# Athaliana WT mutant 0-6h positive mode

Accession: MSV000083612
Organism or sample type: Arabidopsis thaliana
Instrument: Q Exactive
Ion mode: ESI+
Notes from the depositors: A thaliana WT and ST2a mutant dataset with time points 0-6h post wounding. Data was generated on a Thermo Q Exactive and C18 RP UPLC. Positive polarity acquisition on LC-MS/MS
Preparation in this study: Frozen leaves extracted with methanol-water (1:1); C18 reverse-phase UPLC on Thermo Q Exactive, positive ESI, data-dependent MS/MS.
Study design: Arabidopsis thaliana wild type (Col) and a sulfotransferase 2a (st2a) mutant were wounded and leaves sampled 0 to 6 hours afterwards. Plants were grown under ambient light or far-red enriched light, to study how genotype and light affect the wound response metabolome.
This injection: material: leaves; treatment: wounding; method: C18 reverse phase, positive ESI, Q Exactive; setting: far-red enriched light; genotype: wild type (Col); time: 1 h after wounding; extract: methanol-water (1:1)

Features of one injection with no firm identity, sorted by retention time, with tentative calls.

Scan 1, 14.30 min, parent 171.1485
55.0548 (29, C4H7+), 72.0449 (100, C3H6NO+), 83.0860 (18, C6H11+), 88.9529 (4), 89.0713 (41, C3H9N2O+), 141.0695 (5), 156.0930 (9), 171.1489 (82, C9H19N2O+ precursor)
Result: Ion C9H19N2O+, likely [M+H]+ of C9H18N2O; structure open. Estimated probability 0.87.
Structure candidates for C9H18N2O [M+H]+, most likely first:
- 3-Cyclohexyl-1,1-dimethylurea, CN(C)C(=O)NC1CCCCC1 (0.27)
- something else (0.73)

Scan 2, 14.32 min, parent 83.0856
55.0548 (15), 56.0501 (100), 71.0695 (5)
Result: Best ion formula, uncertain: C6H11+. This ion alone may not settle the call. Much of the strong signal is not assigned to this ion.

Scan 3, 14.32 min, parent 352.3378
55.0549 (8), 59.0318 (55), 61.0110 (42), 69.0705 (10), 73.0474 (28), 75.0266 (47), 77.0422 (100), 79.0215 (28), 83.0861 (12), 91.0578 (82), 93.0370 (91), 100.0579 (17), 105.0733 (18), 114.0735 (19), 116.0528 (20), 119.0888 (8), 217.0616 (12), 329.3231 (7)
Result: By mass alone: 83.0861 C6H11+, 69.0705 C5H9+, 55.0549 C4H7+. No formula scored well. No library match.

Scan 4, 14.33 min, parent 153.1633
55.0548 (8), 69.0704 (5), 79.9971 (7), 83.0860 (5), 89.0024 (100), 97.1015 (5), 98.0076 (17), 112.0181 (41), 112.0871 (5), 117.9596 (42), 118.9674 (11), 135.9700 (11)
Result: Best ion formula, uncertain: C11H21+. The call may need more than this one scan. Much of the strong signal is not assigned to this ion.

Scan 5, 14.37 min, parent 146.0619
53.0392 (6, C4H5+), 55.0548 (100, C4H7+), 61.0113 (44, C2H5S+), 62.9296 (5), 65.0061 (30, CH5OS+), 70.0657 (7, C4H8N+), 75.0268 (13, C3H7S+), 81.0340 (10, C5H5O+), 82.0656 (43, C5H8N+), 87.0267 (28, C4H7S+), 87.0445 (6), 98.0604 (19, C5H8NO+), 101.0422 (27, C5H9S+), 118.0652 (12), 129.0367 (8, C6H9OS+), 146.0632 (30, C6H12NOS+ precursor)
Result: Ion C6H12NOS+, likely [M+H]+ of C6H11NOS; structure open. Estimated probability 0.84.

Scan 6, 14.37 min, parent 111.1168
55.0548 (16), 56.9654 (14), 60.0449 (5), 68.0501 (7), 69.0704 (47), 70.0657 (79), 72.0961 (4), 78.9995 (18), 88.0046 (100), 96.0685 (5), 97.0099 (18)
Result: Mass differences fit C3H6 to 69.0704, C4H8 to 55.0548. By mass alone: 69.0704 C5H9+, 55.0548 C4H7+. No formula scored well. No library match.

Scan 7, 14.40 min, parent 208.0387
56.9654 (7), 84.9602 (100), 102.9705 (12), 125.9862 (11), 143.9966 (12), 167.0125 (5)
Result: Likely inorganic or metal-containing ion. Estimated probability 0.80.

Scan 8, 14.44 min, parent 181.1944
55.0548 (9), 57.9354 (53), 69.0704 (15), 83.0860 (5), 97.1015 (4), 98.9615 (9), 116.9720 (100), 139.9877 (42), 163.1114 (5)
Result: By mass alone: 83.0860 C6H11+, 69.0704 C5H9+, 55.0548 C4H7+. No formula scored well. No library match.
